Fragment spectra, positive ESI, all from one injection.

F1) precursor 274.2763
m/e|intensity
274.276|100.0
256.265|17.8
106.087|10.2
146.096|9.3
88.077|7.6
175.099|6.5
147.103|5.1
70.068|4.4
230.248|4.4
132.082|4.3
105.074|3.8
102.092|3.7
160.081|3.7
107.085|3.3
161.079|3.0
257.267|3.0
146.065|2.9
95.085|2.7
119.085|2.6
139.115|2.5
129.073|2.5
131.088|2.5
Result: [M+H]+ of C16H35NO2; a weak lead is Lauryldiethanolamine, CCCCCCCCCCCCN(CCO)CCO or something close to it. tR 5.4 min.

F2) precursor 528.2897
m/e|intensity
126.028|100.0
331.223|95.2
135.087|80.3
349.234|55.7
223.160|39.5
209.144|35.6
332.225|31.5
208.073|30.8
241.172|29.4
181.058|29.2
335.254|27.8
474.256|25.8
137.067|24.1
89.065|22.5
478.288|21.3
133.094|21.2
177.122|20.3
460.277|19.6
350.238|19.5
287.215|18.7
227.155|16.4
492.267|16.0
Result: Mass differences fit 2 H2O to 492.267, 3 H2O to 474.256. tR 3.9 min.

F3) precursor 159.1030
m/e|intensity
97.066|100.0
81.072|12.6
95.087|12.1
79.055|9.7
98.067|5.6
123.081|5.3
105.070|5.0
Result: C8H15O3+; most likely C8H14O3 as [M+H]+. No structure assigned. tR 1.1 min.
Peak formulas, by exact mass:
123.081 = C8H11O+ (loss of 2 H2O)
105.070 = C8H9+ (loss of 3 H2O)
97.066 = C6H9O+ (loss of C2H6O2)
95.087 = C7H11+ (loss of CH2O2 + H2O)
79.055 = C6H7+ (loss of C2H8O3)

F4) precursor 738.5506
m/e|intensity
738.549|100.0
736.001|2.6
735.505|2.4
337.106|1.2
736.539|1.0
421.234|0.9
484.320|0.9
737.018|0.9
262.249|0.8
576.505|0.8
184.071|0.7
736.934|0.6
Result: Composition C40H77NNaO9+; not identified further. This ion alone may not settle the call. tR 9.8 min.

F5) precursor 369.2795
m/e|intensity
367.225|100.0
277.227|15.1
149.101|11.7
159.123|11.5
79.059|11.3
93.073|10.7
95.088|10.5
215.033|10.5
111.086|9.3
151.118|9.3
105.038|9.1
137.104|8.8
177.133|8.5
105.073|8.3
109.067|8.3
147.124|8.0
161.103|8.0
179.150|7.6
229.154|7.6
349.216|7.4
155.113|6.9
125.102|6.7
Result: By mass alone: 147.124 C5H15N4O+, 95.088 C7H11+. tR 4.5 min.

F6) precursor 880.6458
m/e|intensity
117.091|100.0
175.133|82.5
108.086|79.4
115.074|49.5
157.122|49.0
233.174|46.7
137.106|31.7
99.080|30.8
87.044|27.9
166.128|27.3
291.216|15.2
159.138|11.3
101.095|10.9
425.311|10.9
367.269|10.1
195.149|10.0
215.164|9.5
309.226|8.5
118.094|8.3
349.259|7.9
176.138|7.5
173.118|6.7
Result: By mass alone: 87.044 C4H7O2+. tR 10.5 min.

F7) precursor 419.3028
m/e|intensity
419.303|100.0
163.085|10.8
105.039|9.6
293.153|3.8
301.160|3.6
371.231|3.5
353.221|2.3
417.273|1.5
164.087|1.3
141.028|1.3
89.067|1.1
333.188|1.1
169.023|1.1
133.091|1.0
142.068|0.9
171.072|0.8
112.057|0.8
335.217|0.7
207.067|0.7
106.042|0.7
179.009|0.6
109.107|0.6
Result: By mass alone: 169.023 C6H5N2O4+, 141.028 C5H5N2O3+. tR 7.2 min.

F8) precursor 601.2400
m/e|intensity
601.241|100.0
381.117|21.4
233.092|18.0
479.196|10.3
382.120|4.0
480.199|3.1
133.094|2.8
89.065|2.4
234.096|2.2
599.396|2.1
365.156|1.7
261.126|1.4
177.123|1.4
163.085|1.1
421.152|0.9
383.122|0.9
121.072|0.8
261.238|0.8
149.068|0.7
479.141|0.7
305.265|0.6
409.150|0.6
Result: Not annotated. tR 7.2 min.

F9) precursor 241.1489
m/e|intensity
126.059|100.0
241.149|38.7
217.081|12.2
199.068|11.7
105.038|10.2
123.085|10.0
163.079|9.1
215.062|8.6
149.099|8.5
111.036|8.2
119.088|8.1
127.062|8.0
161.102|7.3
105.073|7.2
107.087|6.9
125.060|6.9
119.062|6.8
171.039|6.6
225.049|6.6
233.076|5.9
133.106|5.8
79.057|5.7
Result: By mass alone: 107.087 C8H11+. tR 2.7 min.

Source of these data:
Organism: Homo sapiens
Instrument: maXis
Preparation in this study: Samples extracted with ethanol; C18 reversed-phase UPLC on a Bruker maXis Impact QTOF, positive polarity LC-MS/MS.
Material: feces
Method: C18 RP-UPLC maXis Impact positive mode
Clinical group: healthy late preterm infant
